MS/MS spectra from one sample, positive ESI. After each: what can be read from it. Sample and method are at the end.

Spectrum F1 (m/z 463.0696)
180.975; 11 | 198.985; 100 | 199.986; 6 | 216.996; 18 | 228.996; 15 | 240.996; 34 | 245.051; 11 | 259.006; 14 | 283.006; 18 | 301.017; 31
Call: Mass differences fit C6H10O5 to 301.017, C6H12O6 to 283.006. No confident formula. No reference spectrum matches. Observed at 0.3 min.

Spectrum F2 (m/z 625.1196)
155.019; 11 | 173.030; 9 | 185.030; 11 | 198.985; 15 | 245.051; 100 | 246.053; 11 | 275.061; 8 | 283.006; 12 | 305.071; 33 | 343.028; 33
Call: Candidate ion formulas, none certain: C25H30NaO15S+ (100% of fragment height). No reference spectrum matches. Observed at 0.3 min.

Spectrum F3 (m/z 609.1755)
87.044; 21 C4H7O2+ | 104.071; 50 C4H10NO2+ | 198.985; 100 | 240.996; 73 | 245.051; 21 | 259.007; 33 | 283.006; 37 | 301.016; 91 | 319.023; 21 | 463.069; 86
Call: Best ion formula, uncertain: C26H30N6NaO8S+. Confidence 0.59. Observed at 0.3 min.

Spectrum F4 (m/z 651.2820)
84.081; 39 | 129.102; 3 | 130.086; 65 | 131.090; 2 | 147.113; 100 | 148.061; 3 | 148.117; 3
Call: Low-mass fragments fit 147.113 C6H15N2O2+, 130.086 C6H12NO2+, 84.081 C5H10N+. Possible markers: 84.081 (lysine or pipecolate immonium). Candidate ion formulas, none certain: C40H40N2NaO5+ (90% of fragment height); C24H47N2O18+ (90% of fragment height). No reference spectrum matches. Observed at 0.3 min.

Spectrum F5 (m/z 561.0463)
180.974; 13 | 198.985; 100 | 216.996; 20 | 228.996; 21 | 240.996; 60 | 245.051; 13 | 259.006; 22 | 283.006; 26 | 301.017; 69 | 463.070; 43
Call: Mass differences fit H3PO4 to 463.070. Candidate ion formulas, none certain: C15H23NaO19P+ (97% of fragment height). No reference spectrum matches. Observed at 0.3 min.

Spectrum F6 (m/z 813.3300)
84.081; 39 C5H10N+ | 85.029; 3 | 127.039; 2 | 129.102; 4 | 130.086; 69 C6H12NO2+ | 131.090; 2 | 145.050; 2 | 147.113; 100 C6H15N2O2+ | 148.117; 3
Call: Best ion formula, uncertain: C36H50N6NaO14+. Another ion of the same compound would help confirm this. Confidence 0.65. Observed at 0.3 min.

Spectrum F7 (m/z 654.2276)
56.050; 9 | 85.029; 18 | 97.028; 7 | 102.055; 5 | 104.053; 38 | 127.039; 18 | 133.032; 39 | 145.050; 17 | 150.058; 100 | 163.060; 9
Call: Low-mass fragments fit 127.039 C6H7O3+, 102.055 C4H8NO2+, 97.028 C5H5O2+, 85.029 C4H5O2+, 56.050 C3H6N+. Candidate ion formulas, none certain: C36H36N3O7S+ (100% of fragment height). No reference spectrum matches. Observed at 0.3 min.

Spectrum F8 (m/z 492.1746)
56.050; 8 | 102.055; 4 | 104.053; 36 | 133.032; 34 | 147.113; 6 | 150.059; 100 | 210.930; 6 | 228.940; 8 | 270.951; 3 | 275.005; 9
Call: Low-mass fragments fit 147.113 C6H15N2O2+, 56.050 C3H6N+. No confident formula. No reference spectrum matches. Observed at 0.3 min.

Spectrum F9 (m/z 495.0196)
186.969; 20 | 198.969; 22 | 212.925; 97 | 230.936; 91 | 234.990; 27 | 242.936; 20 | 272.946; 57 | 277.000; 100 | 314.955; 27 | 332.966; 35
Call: Likely inorganic or metal-containing ion. Confidence 0.80. Observed at 0.4 min.

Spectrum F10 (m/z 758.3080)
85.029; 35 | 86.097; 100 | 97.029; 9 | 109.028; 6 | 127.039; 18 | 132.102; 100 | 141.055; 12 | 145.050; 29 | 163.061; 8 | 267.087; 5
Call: Low-mass fragments fit 141.055 C7H9O3+, 132.102 C6H14NO2+, 127.039 C6H7O3+, 97.029 C5H5O2+, 86.097 C5H12N+, 85.029 C4H5O2+. Possible markers: 86.097 (leucine or isoleucine immonium). No confident formula. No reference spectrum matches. Observed at 0.4 min.

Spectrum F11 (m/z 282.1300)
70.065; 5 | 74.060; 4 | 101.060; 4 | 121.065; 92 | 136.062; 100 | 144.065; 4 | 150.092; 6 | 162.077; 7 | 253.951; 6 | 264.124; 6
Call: Low-mass fragments fit 136.062 C5H6N5+. Possible markers: 136.062 (protonated adenine). No confident formula. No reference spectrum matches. Observed at 0.4 min.

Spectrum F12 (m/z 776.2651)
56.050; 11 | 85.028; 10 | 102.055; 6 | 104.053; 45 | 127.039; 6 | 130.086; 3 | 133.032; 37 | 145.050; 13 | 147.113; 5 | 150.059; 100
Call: Low-mass fragments fit 102.055 C4H8NO2+, 85.028 C4H5O2+, 56.050 C3H6N+. No confident formula. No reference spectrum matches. Observed at 0.4 min.

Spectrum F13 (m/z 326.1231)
85.029; 100 C4H5O2+ | 97.029; 52 C5H5O2+ | 110.071; 42 | 127.039; 60 C6H7O3+ | 136.076; 50 C8H10NO+ | 165.055; 58 C9H9O3+ | 182.081; 35 C9H12NO3+ | 280.118; 53 C14H18NO5+ (CH2O2 lost) | 308.113; 67 C15H18NO6+ (H2O lost) | 326.125; 48 C15H20NO7+ precursor
Call: Tentatively N-Fructosyl tyrosine, O=C(O)C(Cc1ccc(O)cc1)NCC1(O)OC(CO)C(O)C1O or a related isomer (C15H21NO8, [M+H-H2O]+). Confidence 0.69. Observed at 0.4 min.
Chance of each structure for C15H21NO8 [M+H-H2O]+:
N-Fructosyl tyrosine, O=C(O)C(Cc1ccc(O)cc1)NCC1(O)OC(CO)C(O)C1O 24%
N-(1-deoxy-fructopyranos-1-yl)-tyrosine betaine, O=C(O)C(Cc1ccc(O)cc1)NCC1(O)OCC(O)C(O)C1O 12%
O=C(O)C(Cc1ccc(O)cc1)NCC(=O)C(O)C(O)C(O)CO 8%
O=C(O)C(Cc1ccc(O)cc1)NC1(CO)OC(CO)C(O)C1O 7%
something else 49%

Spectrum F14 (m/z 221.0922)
130.065; 22 C9H8N+ (C2H5NO3 lost) | 132.045; 9 C8H6NO+ (C3H7NO2 lost) | 136.076; 6 C8H10NO+ (C3H3NO2 lost) | 157.076; 11 C10H9N2+ (CH2O2 + H2O lost) | 158.060; 41 C10H8NO+ (CH5NO2 lost) | 175.087; 100 C10H11N2O+ (CH2O2 lost) | 176.092; 5 | 203.082; 5 C11H11N2O2+ (H2O lost) | 204.065; 4 C11H10NO3+ (NH3 lost) | 221.092; 21 C11H13N2O3+ precursor
Call: Tentatively Oxindolylalanine, NC(CC1C(=O)Nc2ccccc21)C(=O)O (C11H12N2O3, [M+H]+). Confidence 0.62. Observed at 0.4 min.
Chance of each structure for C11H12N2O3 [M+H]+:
Oxindolylalanine, NC(CC1C(=O)Nc2ccccc21)C(=O)O 62%
O=C(O)C1CC2c3ccccc3NOC2N1 4%
2-(3-amino-2-oxo-3,4-dihydro-1H-quinolin-4-yl)acetic acid, NC1C(=O)Nc2ccccc2C1CC(=O)O 4%
O=C(O)C1CC2(O)c3ccccc3NC2N1 3%
something else 27%

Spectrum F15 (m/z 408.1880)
70.065; 71 C4H8N+ | 84.081; 28 C5H10N+ | 86.097; 48 C5H12N+ | 120.081; 100 C8H10N+ | 130.050; 32 C5H8NO3+ | 136.076; 30 C8H10NO+ | 147.077; 79 C5H11N2O3+ | 244.129; 50 C10H18N3O4+ | 258.134; 45 | 276.144; 60 C12H22NO6+
Call: Tentatively Asn-Phe-Gln, NC(=O)CCC(NC(=O)C(Cc1ccccc1)NC(=O)C(N)CC(N)=O)C(=O)O or a related isomer (C18H25N5O6, [M+H]+). Confidence 0.50. Observed at 0.4 min.
Chance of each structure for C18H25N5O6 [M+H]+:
Phe-Asn-Gln, NC(=O)CCC(NC(=O)C(CC(N)=O)NC(=O)C(N)Cc1ccccc1)C(=O)O 6%
Asn-Phe-Gln, NC(=O)CCC(NC(=O)C(Cc1ccccc1)NC(=O)C(N)CC(N)=O)C(=O)O 4%
something else 90%

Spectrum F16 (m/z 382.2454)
70.066; 12 C4H8N+ | 84.045; 8 C4H6NO+ | 86.097; 42 C5H12N+ | 110.071; 42 C5H8N3+ | 120.081; 13 C8H10N+ | 130.050; 14 C5H8NO3+ | 136.076; 17 C8H10NO+ | 147.077; 16 C5H11N2O3+ | 156.077; 100 C6H10N3O2+ | 269.159; 11
Call: Tentatively CCC(C)C(NC(=O)C(N)CC(C)C)C(=O)NC(Cc1cnc[nH]1)C(=O)O or a related isomer (C18H31N5O4, [M+H]+). Likely class: Polypeptides. Confidence 0.52. Observed at 0.5 min.

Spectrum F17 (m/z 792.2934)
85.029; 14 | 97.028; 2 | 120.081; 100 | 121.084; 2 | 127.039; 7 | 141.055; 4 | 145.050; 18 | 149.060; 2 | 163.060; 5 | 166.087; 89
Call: Low-mass fragments fit 127.039 C6H7O3+, 120.081 C8H10N+, 85.029 C4H5O2+. Possible markers: 120.081 (phenylalanine immonium). No confident formula. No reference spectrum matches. Observed at 0.5 min.

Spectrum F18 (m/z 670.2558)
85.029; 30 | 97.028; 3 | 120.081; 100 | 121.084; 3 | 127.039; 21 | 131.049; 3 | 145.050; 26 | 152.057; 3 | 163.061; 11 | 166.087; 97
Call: Low-mass fragments fit 127.039 C6H7O3+, 120.081 C8H10N+, 85.029 C4H5O2+. Possible markers: 120.081 (phenylalanine immonium). No confident formula. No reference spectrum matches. Observed at 0.5 min.

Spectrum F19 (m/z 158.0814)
55.935; 8 | 70.066; 49 C4H8N+ pyrrolinium (proline/pyrrolidine immonium) | 84.045; 19 C4H6NO+ (C3H6O2 lost) | 86.097; 8 C5H12N+ (C2O3 lost) | 112.076; 100 C6H10NO+ (CH2O2 lost) | 116.071; 14 C5H10NO2+ (C2H2O lost) | 128.951; 7 | 140.071; 4 C7H10NO2+ (H2O lost) | 146.962; 6 | 158.081; 82 C7H12NO3+ precursor
Call: [M+H]+ of C7H11NO3, probably N-acetylproline, CC(=O)N1CCCC1C(=O)O. Confidence 0.82. Observed at 0.5 min.
Chance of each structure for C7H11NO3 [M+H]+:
N-acetylproline, CC(=O)N1CCCC1C(=O)O 82%
something else 18%

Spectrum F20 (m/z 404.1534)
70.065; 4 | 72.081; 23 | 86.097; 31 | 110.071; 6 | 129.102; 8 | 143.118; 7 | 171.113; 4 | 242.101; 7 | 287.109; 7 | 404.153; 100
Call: Mass differences fit C6H10O5 to 242.101. Low-mass fragments fit 143.118 C7H15N2O+, 129.102 C6H13N2O+, 110.071 C5H8N3+, 86.097 C5H12N+, 72.081 C4H10N+, 70.065 C4H8N+. Possible markers: 110.071 (histidine immonium), 86.097 (leucine or isoleucine immonium). No confident formula. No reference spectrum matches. Observed at 0.6 min.

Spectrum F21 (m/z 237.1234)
120.081; 100 C8H10N+ | 123.055; 8 C6H7N2O+ | 136.076; 11 C8H10NO+ | 146.060; 11 C9H8NO+ (C3H9NO2 lost) | 146.097; 22 C10H12N+ (C2H5NO3 lost) | 174.056; 8 C10H8NO2+ (C2H9NO lost) | 174.092; 23 C11H12NO+ (CH5NO2 lost) | 175.095; 6 | 192.065; 7 C10H10NO3+ (C2H7N lost) | 237.123; 18 C12H17N2O3+ precursor
Call: C12H17N2O3+; most likely C12H13NO3 as [M+NH4]+. No structure assigned. Confidence 0.82. Observed at 0.6 min.
Chance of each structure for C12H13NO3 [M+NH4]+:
3-phenyl-2-(prop-2-enoylamino)propanoic acid, C=CC(=O)NC(Cc1ccccc1)C(=O)O 20%
something else 80%

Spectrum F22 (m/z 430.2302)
70.065; 25 C4H8N+ | 72.081; 100 C4H10N+ | 86.097; 19 C5H12N+ | 116.071; 68 C5H10NO2+ | 185.092; 16 C8H13N2O3+ | 187.108; 17 C8H15N2O3+ | 203.103; 66 C8H15N2O4+ | 228.135; 17 C10H18N3O3+ | 297.156; 14 C13H21N4O4+ | 315.166; 26 C13H23N4O5+
Call: Best ion formula, uncertain: C18H32N5O7+. Confidence 0.69. Observed at 0.6 min.

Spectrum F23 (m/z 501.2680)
70.065; 35 C4H8N+ | 72.081; 37 C4H10N+ | 86.097; 6 C5H12N+ | 129.102; 6 C6H13N2O+ | 157.097; 13 C7H13N2O2+ | 185.092; 7 C8H13N2O3+ | 187.108; 100 C8H15N2O3+ | 226.119; 4 | 274.140; 15 C11H20N3O5+ | 315.166; 4
Call: Best ion formula, uncertain: C21H37N6O8+. Confidence 0.62. Observed at 0.6 min.

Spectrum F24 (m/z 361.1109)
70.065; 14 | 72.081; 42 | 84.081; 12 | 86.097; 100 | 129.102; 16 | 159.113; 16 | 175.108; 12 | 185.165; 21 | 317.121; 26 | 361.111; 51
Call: Mass differences fit CO2 to 317.121. Low-mass fragments fit 159.113 C7H15N2O2+, 129.102 C6H13N2O+, 86.097 C5H12N+, 84.081 C5H10N+, 72.081 C4H10N+, 70.065 C4H8N+. Possible markers: 86.097 (leucine or isoleucine immonium). No confident formula. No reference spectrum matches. Observed at 0.6 min.

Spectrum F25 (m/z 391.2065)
70.066; 26 C4H8N+ | 72.081; 14 C4H10N+ | 81.034; 18 C5H5O+ | 86.097; 37 C5H12N+ | 130.050; 20 C5H8NO3+ | 147.077; 20 C5H11N2O3+ | 214.108; 14 C10H16NO4+ | 229.155; 19 C11H21N2O3+ | 355.187; 100 C17H27N2O6+ (2 H2O lost) | 373.197; 14 C17H29N2O7+ (H2O lost)
Call: C17H31N2O8+; most likely C17H30N2O8 as [M+H]+. No structure assigned. Confidence 0.76. Observed at 0.6 min.

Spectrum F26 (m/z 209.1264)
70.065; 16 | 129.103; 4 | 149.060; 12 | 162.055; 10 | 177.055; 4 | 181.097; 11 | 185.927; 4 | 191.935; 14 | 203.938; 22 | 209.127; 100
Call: Low-mass fragments fit 129.103 C6H13N2O+, 70.065 C4H8N+. Possible markers: 70.065 (proline immonium). No confident formula. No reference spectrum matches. Observed at 0.6 min.

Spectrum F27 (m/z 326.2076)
70.066; 100 C4H8N+ | 86.097; 22 C5H12N+ | 98.060; 3 | 116.071; 24 C5H10NO2+ | 126.055; 6 C6H8NO2+ | 183.149; 38 C10H19N2O+ | 211.144; 33 C11H19N2O2+ | 213.124; 93 C10H17N2O3+ | 214.127; 5 | 326.208; 10 C16H28N3O4+ precursor
Call: Tentatively Ile-Pro-Pro, CCC(C)C(N)C(=O)N1CCCC1C(=O)N1CCCC1C(=O)O or a related isomer (C16H27N3O4, [M+H]+). Likely class: Polypeptides. Confidence 0.57. Observed at 0.7 min.
Chance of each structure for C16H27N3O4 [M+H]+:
Ile-Pro-Pro, CCC(C)C(N)C(=O)N1CCCC1C(=O)N1CCCC1C(=O)O 57%
Leu-Pro-Pro, CC(C)CC(N)C(=O)N1CCCC1C(=O)N1CCCC1C(=O)O 13%
something else 30%

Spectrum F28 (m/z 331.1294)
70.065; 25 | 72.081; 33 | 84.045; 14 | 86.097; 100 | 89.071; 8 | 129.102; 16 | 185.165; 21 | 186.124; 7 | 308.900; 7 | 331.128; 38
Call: Low-mass fragments fit 89.071 C3H9N2O+, 86.097 C5H12N+, 84.045 C4H6NO+, 72.081 C4H10N+, 70.065 C4H8N+. Possible markers: 86.097 (leucine or isoleucine immonium), 70.065 (proline immonium). No confident formula. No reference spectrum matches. Observed at 0.7 min.

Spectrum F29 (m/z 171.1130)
72.045; 14 C3H6NO+ (C5H9NO lost) | 72.081; 100 C4H10N+ (C4H5NO2 lost) | 98.097; 35 C6H12N+ (C2H3NO2 lost) | 100.076; 13 C5H10NO+ (C3H5NO lost) | 125.961; 13 | 126.092; 27 C7H12NO+ (CH3NO lost) | 130.966; 20 | 143.118; 24 C7H15N2O+ (CO lost) | 148.977; 54 | 171.113; 42 C8H15N2O2+ precursor
Call: C8H15N2O2+; most likely C8H14N2O2 as [M+H]+. No structure assigned. Likely class: Carboxylic acids and derivatives. Confidence 0.89. Observed at 0.7 min.
Chance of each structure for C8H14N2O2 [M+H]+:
2-methyl-5-propan-2-yl-2,5-dihydropyrazine-3,6-diol, CC1N=C(O)C(C(C)C)N=C1O 24%
3-methyl-6-propylpiperazine-2,5-dione, CCCC1NC(=O)C(C)NC1=O 7%
2-(2-hydroxyethyl)-4-propyl-1,4-dihydroimidazol-5-one, CCCC1N=C(CCO)NC1=O 3%
something else 66%

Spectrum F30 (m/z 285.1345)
86.097; 21 C5H12N+ | 105.070; 67 C8H9+ | 110.071; 93 C5H8N3+ | 120.081; 22 C8H10N+ | 134.097; 45 C9H12N+ | 212.118; 29 C13H14N3+ (C2H3NO2 lost) | 257.139; 23 C14H17N4O+ (CO lost) | 266.139; 85 | 267.143; 33 | 285.134; 100 C15H17N4O2+ precursor
Call: Best ion formula, uncertain: C15H17N4O2+. Confidence 0.70. Observed at 0.7 min.
Chance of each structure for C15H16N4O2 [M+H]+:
CYCLO(-HIS-PHE), O=C1NC(Cc2cnc[nH]2)C(=O)NC1Cc1ccccc1 34%
something else 66%

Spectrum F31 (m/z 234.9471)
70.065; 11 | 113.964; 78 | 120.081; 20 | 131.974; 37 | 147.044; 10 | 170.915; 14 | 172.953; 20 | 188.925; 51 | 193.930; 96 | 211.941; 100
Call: Likely inorganic or metal-containing ion. Confidence 0.80. Observed at 0.7 min.

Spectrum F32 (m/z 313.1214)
56.050; 38 C3H6N+ | 61.011; 13 C2H5S+ | 70.066; 12 C4H8N+ | 72.081; 11 C4H10N+ | 84.081; 10 C5H10N+ | 86.096; 6 C5H12N+ | 104.053; 100 C4H10NS+ | 136.076; 90 C8H10NO+ | 182.082; 15 C9H12NO3+ | 313.122; 5 C14H21N2O4S+ precursor
Call: [M+H]+ of C14H20N2O4S; probably Methionyl-tyrosine, CSCCC(N)C(=O)NC(Cc1ccc(O)cc1)C(=O)O or a near isomer. Likely class: Carboxylic acids and derivatives. Confidence 0.74. Observed at 0.7 min.
Chance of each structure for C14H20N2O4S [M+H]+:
Methionyl-tyrosine, CSCCC(N)C(=O)NC(Cc1ccc(O)cc1)C(=O)O 74%
Tyr-Met, CSCCC(NC(=O)C(N)Cc1ccc(O)cc1)C(=O)O 3%
something else 23%

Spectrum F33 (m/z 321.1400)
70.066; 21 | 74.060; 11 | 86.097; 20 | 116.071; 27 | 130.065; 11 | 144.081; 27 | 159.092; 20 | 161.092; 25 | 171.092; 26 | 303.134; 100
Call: Low-mass fragments fit 171.092 C11H11N2+, 161.092 C6H13N2O3+, 159.092 C10H11N2+, 144.081 C10H10N+, 130.065 C9H8N+, 116.071 C5H10NO2+, 86.097 C5H12N+, 74.060 C3H8NO+, 70.066 C4H8N+. Possible markers: 159.092 (tryptophan immonium), 86.097 (leucine or isoleucine immonium), 70.066 (proline immonium). No confident formula. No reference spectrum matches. Observed at 0.8 min.

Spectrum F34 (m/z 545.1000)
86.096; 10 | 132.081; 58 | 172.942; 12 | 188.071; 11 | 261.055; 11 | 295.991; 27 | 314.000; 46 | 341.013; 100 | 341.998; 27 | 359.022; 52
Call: Low-mass fragments fit 132.081 C9H10N+, 86.096 C5H12N+. No confident formula. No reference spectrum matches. Observed at 0.8 min.

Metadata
Organism or sample type: Mus musculus
Acquired on: Q Exactive
Method: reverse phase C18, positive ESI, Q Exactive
Extract: methanol-water (1:1)
Title: ABX 3D Mouse Plates 1-16
Accession: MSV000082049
